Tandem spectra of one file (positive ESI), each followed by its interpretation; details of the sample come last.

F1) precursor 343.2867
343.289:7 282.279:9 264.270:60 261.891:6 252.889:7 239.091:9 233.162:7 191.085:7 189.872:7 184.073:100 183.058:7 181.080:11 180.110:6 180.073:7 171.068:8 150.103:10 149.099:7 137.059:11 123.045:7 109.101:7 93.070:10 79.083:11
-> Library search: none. Formula: undetermined. Low-mass fragments fit 150.103 C8H12N3+, 123.045 C7H7O2+, 109.101 C8H13+, 93.070 C7H9+. RT = 14.1 min

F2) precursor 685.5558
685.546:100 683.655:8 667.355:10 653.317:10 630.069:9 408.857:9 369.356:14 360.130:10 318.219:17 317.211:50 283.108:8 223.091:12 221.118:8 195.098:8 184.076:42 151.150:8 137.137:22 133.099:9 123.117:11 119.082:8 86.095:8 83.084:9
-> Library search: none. Formula: undetermined. Low-mass fragments fit 123.117 C9H15+, 119.082 C4H11N2O2+. RT = 14.1 min

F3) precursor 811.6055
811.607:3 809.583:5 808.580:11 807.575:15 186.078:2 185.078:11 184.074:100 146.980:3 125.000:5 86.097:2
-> Likely the lipid PC 38:4 (C46H84NO8P, [M+H]+). The selected precursor is its M+1 isotope peak. (p = 0.87). RT = 14.1 min

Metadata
Source: Homo sapiens
Mass spectrometer: maXis 4G
Preparation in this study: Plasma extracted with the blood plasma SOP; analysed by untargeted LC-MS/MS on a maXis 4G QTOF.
Material: blood plasma
Clinical group: healthy
Project: Nobel twin study blood plasma
